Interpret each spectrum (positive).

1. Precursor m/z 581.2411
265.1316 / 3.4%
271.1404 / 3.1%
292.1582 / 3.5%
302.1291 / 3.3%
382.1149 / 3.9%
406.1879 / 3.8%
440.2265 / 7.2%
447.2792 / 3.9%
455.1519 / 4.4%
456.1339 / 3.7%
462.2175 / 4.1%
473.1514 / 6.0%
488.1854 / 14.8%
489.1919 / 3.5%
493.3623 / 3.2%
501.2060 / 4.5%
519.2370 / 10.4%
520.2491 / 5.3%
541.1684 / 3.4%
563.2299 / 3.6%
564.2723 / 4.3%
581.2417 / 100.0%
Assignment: Tentative composition C33H35FN2NaO5+. Estimated probability 0.56. It comes off at 8.2 min.
Peak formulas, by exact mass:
271.1404: C14H20N2NaO2+
382.1149: C23H19NaO4+•
455.1519: C28H22FNO4+•
488.1854: C29H27FNO5+ (loss of C4H8NNa)
501.2060: C31H30FO5+ (loss of C2H5N2Na)
563.2299: C33H33FN2NaO4+ (loss of H2O)
581.2417: precursor

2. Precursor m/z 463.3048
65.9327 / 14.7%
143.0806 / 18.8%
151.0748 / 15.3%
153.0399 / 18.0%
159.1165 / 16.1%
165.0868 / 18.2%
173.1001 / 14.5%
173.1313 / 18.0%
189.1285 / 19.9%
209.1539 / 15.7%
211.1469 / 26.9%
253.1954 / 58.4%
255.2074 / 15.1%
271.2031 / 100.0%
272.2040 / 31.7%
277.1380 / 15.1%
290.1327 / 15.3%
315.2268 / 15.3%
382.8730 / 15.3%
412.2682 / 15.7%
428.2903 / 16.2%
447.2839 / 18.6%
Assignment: Tentative composition C27H43O6+. Some main peaks are unassigned, so the spectrum may be mixed. It comes off at 8.2 min.

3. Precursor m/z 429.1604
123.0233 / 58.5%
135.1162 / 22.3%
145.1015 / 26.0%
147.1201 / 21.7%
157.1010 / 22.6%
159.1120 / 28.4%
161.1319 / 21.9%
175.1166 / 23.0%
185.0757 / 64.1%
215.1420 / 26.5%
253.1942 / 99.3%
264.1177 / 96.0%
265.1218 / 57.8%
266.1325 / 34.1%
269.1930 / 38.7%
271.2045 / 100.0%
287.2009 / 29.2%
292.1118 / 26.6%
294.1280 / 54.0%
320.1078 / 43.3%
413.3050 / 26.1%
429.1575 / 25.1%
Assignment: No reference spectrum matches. No confident formula. Low-mass fragments fit 161.1319 C12H17+, 157.1010 C12H13+, 145.1015 C11H13+, 135.1162 C10H15+. It comes off at 9.3 min.

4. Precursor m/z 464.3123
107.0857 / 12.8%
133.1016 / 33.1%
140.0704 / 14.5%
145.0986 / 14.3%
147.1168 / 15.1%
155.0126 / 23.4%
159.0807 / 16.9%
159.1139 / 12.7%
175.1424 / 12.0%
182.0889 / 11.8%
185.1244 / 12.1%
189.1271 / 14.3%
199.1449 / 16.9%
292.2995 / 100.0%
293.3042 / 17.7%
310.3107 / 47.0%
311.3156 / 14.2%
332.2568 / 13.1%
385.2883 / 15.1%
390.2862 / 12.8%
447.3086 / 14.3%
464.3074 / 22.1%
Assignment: A weak lead: LPE O-18:2, C23H46NO6P, [M+H]+. This scan alone may not settle the call. Estimated probability 0.69. It comes off at 9.6 min.
Peak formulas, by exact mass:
107.0857: C8H11+
133.1016: C10H13+
140.0704: C7H10NO2+
147.1168: C11H15+
159.0807: C11H11O+
189.1271: C13H17O+
292.2995: C20H38N+
310.3107: C20H40NO+
332.2568: C21H34NO2+
464.3074: precursor

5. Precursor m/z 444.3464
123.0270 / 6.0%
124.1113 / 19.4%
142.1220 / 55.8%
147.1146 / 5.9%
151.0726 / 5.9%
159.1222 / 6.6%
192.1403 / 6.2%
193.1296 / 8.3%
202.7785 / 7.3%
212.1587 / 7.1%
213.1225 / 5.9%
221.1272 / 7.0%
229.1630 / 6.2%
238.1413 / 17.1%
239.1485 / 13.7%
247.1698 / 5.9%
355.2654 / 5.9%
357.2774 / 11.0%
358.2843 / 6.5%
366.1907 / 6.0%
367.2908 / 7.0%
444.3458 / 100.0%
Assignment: Ion formula C28H46NO3+; adduct and structure open. It comes off at 8.5 min.

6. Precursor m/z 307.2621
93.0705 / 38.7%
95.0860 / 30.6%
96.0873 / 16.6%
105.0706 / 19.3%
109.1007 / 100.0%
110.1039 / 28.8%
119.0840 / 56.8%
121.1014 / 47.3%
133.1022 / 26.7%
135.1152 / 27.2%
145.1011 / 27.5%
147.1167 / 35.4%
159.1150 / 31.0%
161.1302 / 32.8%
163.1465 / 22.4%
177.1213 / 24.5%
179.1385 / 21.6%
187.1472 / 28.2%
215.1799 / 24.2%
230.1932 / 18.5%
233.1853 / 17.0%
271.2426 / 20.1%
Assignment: Ion formula C20H35O2+; adduct and structure open. Some main peaks are unassigned, so the spectrum may be mixed. It comes off at 9.7 min.

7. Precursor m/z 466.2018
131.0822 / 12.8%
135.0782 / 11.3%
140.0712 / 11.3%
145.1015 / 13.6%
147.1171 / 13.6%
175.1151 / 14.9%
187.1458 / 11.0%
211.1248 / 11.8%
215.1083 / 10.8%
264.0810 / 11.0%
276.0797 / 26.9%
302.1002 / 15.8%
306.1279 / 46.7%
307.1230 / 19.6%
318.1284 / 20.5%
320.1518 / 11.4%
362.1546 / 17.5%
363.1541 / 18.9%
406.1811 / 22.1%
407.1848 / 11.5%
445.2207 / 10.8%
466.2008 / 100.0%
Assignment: Ion formula C27H29FNO5+; adduct and structure open. This scan alone may not settle the call. It comes off at 8.0 min.

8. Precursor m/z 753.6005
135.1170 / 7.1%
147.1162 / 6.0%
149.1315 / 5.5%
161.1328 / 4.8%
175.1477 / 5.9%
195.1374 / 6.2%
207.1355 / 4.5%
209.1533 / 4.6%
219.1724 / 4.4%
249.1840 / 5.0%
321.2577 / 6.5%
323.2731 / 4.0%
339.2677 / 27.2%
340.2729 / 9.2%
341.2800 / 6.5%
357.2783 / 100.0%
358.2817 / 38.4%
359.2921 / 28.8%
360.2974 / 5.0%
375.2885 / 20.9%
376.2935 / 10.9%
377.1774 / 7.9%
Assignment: Tentative composition C48H81O6+. Class: Steroids and steroid derivatives. Estimated probability 0.69. It comes off at 10.1 min.
Peak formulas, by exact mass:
135.1170: C10H15+
147.1162: C11H15+
149.1315: C11H17+
161.1328: C12H17+
175.1477: C13H19+
195.1374: C12H19O2+
209.1533: C13H21O2+
249.1840: C16H25O2+
321.2577: C24H33+
323.2731: C24H35+
339.2677: C24H35O+
357.2783: C24H37O2+
359.2921: C24H39O2+
375.2885: C24H39O3+

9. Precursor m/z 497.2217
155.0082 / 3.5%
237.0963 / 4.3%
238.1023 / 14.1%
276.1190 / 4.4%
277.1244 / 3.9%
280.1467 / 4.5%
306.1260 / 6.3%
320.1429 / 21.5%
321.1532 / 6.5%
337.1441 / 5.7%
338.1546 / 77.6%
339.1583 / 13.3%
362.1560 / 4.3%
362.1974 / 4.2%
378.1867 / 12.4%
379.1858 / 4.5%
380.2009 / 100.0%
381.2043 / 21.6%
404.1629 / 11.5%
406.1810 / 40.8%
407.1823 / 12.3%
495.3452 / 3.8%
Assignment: Tentative composition C31H30FN2O3+. Class: Pyrroles. Estimated probability 0.77. It comes off at 9.4 min.
Peak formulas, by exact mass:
238.1023: C16H13FN+
306.1260: C23H16N+
338.1546: C21H21FNO2+
378.1867: C24H25FNO2+
379.1858: C28H24F+
406.1810: C25H25FNO3+ (loss of C6H5N)

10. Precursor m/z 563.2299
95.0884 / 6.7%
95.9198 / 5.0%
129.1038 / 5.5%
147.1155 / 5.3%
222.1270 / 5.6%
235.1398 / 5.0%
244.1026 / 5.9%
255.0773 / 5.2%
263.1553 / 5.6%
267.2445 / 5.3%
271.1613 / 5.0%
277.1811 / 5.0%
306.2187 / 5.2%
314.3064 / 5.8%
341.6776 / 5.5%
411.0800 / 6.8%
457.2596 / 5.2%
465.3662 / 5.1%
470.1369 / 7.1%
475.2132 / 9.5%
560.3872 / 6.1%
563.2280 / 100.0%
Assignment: Ion formula C33H33FN2NaO4+; adduct and structure open. This ion alone may not settle the call. It comes off at 8.8 min.

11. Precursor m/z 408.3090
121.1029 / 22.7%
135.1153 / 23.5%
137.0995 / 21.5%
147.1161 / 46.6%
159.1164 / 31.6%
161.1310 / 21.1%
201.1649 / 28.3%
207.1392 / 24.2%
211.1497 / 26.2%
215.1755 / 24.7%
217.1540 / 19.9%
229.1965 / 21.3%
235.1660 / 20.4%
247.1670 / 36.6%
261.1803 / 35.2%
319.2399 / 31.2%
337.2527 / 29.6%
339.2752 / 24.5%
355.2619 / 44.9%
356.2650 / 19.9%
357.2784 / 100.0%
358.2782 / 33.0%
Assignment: Ion formula C24H42NO4+; adduct and structure open. It comes off at 8.5 min.

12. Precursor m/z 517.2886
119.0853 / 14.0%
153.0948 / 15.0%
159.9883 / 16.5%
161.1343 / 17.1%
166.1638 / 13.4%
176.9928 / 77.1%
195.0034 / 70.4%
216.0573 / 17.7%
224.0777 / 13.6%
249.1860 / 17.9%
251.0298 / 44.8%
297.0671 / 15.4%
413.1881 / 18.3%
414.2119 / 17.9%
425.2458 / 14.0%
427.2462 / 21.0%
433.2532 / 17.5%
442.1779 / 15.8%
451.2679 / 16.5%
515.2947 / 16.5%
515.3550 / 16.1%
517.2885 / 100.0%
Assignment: Tentative composition C24H47NaO8P+. This scan alone may not settle the call. It comes off at 10.0 min.

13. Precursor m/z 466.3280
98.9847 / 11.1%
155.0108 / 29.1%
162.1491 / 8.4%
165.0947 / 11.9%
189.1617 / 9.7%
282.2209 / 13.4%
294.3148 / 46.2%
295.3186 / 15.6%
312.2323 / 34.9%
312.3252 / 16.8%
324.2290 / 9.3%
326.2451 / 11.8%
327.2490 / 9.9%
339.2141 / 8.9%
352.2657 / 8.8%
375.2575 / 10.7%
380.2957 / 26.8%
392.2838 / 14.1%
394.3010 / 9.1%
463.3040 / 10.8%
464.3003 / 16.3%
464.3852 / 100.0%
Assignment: Tentative composition C23H49NO6P+. It comes off at 10.3 min.

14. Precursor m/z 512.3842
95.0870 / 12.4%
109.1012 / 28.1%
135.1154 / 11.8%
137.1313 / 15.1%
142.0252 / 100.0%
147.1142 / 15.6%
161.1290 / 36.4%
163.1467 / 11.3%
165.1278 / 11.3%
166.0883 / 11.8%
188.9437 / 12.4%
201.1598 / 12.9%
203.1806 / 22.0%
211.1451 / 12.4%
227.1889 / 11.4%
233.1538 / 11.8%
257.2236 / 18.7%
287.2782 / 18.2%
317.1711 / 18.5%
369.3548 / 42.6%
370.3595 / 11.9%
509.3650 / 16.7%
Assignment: Tentative composition C29H55NO4P+. It comes off at 11.2 min.

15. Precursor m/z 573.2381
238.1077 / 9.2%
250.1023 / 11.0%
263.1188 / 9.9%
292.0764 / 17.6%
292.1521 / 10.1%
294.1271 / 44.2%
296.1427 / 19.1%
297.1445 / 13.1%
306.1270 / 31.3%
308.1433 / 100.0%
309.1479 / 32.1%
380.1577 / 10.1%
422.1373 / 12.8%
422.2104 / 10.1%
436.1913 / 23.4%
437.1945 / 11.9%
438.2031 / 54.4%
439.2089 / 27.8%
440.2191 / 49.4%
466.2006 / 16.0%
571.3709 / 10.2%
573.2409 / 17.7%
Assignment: Likely formula C33H33FN2O6 ([M+H]+, ion C33H34FN2O6+). Estimated probability 0.73. It comes off at 7.9 min.
Peak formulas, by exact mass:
250.1023: C17H13FN+
263.1188: C14H16FN2O2+
292.0764: C18H11FNO2+
380.1577: C27H21FO+•
437.1945: C26H29O6+
439.2089: C26H31O6+
440.2191: C29H30NO3+
573.2409: precursor

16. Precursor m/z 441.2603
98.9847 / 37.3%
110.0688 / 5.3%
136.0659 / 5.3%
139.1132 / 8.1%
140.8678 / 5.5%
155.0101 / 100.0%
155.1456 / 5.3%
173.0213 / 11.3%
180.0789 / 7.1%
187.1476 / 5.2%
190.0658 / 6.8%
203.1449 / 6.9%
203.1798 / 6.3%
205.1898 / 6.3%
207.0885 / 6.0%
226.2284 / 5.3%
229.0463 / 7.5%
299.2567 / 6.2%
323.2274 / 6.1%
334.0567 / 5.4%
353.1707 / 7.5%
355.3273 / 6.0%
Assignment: Tentative composition C20H42O8P+. Estimated probability 0.52. It comes off at 8.7 min.
Candidates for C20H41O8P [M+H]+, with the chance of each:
CCCCCCCCCCCCCC(=O)OCC(O)COP(=O)(O)OCC(C)O: 21%
CCCCCCCCCCCCCCCC(=O)OC(COCO)COP(=O)(O)O: 9%
other: 70%
Peak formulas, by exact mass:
98.9847: H4O4P+
155.0101: C3H8O5P+
173.0213: C3H10O6P+
187.1476: C14H19+
203.1798: C15H23+
229.0463: C6H14O7P+
299.2567: C18H35O3+
353.1707: C15H30O7P+ (loss of C5H12O)

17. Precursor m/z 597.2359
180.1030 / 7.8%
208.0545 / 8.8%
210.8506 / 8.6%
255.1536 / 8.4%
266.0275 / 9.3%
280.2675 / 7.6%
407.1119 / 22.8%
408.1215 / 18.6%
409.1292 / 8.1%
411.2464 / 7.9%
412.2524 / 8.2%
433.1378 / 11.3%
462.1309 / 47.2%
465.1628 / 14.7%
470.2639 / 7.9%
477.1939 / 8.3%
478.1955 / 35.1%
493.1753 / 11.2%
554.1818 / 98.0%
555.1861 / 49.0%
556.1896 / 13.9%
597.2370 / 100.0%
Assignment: Tentatively ortho-Hydroxyatorvastatin, CC(C)c1c(C(=O)Nc2ccccc2O)c(-c2ccccc2)c(-c2ccc(F)cc2)n1CCC(O)CC(O)CC(=O)O or a related isomer (C33H35FN2O6, [M+Na]+). This scan alone may not settle the call. Estimated probability 0.67. It comes off at 8.1 min.
Candidates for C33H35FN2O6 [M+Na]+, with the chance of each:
ortho-Hydroxyatorvastatin, CC(C)c1c(C(=O)Nc2ccccc2O)c(-c2ccccc2)c(-c2ccc(F)cc2)n1CCC(O)CC(O)CC(=O)O: 29%
para-Hydroxyatorvastatin, CC(C)c1c(C(=O)Nc2ccc(O)cc2)c(-c2ccccc2)c(-c2ccc(F)cc2)n1CCC(O)CC(O)CC(=O)O: 13%
CC(C)c1c(C(=O)Nc2cccc(O)c2)c(-c2ccccc2)c(-c2ccc(F)cc2)n1CCC(O)CC(O)CC(=O)O: 3%
other: 55%
Peak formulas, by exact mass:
180.1030: C7H15FNO3+
208.0545: C14H7FN+
478.1955: C29H29NNaO4+
554.1818: C30H28FN2NaO6+•
597.2370: precursor

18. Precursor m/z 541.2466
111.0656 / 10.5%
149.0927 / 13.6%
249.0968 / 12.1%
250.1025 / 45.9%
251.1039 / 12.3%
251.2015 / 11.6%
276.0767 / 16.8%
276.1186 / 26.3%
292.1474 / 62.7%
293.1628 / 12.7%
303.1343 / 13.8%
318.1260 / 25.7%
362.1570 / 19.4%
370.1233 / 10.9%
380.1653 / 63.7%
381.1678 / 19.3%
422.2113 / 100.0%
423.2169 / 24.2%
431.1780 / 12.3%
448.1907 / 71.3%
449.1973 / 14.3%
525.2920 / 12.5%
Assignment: Likely atorvastatin lactone, CC(C)c1c(C(=O)Nc2ccccc2)c(-c2ccccc2)c(-c2ccc(F)cc2)n1CCC1CC(O)CC(=O)O1 (C33H33FN2O4, [M+H]+). Class: Pyrroles. Estimated probability 0.71. It comes off at 8.8 min.
Candidates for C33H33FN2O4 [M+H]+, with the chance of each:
atorvastatin lactone, CC(C)c1c(C(=O)Nc2ccccc2)c(-c2ccccc2)c(-c2ccc(F)cc2)n1CCC1CC(O)CC(=O)O1: 71%
CC(C)c1c(C(=O)Nc2ccccc2)c(-c2ccccc2)c(-c2ccc(F)cc2)n1CCC(O)CC=CC(=O)O: 9%
other: 20%
Peak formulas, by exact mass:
250.1025: C17H13FN+
276.0767: C18H12O3+•
276.1186: C19H15FN+
293.1628: C19H21N2O+
303.1343: C16H19N2O4+
318.1260: C24H16N+
370.1233: C24H17FNO2+
380.1653: C23H23FNO3+
431.1780: C31H24FO+

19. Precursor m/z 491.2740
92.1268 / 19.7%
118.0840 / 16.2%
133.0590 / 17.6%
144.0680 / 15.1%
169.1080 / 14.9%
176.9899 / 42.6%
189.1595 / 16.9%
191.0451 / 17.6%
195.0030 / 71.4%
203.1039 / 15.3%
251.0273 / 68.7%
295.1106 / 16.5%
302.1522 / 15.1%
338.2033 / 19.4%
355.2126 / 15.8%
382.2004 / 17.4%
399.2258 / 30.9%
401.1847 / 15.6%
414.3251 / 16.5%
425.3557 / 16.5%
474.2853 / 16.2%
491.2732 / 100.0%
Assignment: Tentative composition C22H45NaO8P+. This ion alone may not settle the call. It comes off at 9.8 min.

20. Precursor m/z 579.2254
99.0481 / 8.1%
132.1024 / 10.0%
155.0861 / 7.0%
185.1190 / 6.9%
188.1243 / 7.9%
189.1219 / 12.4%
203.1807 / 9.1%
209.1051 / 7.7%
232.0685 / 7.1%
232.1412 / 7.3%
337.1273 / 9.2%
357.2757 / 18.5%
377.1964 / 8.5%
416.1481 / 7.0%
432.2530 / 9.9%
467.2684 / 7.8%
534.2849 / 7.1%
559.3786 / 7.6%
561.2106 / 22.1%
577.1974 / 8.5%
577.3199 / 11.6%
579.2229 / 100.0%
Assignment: Ion formula C33H33FN2NaO5+; adduct and structure open. This ion alone may not settle the call. It comes off at 8.5 min.

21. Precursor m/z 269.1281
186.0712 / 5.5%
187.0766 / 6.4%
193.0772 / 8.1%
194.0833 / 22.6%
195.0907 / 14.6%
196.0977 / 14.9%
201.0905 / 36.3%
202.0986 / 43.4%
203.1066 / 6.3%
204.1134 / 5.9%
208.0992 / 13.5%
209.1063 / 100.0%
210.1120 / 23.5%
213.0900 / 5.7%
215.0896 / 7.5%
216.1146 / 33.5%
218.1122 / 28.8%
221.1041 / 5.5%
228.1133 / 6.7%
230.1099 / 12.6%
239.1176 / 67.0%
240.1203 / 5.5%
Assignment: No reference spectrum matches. Formula candidates: C16H17N2O2+ 0.86. If right, neutral C16H16N2O2, [M+H]+. Assuming C16H17N2O2+: fragments: 239.1176 C15H15N2O+, 213.0900 C14H13O2+, 209.1063 C14H13N2+, 203.1066 C13H15O2+, 201.0905 C13H13O2+, 195.0907 C13H11N2+. Mass differences fit CH2O to 239.1176, C2H4O2 to 209.1063. It comes off at 10.5 min.

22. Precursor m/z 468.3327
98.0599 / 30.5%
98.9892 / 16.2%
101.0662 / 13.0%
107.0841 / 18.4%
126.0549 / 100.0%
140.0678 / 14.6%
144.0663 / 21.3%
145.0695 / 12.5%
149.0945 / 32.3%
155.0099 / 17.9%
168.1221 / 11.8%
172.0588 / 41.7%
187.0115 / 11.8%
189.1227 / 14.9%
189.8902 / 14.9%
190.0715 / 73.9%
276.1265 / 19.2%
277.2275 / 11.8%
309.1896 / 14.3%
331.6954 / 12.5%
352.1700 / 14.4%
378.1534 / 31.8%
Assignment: Tentative composition C26H46NO6+. It comes off at 9.0 min.

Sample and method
The study covers: Homo sapiens, Rattus norvegicus
Acquired on: maXis
Preparation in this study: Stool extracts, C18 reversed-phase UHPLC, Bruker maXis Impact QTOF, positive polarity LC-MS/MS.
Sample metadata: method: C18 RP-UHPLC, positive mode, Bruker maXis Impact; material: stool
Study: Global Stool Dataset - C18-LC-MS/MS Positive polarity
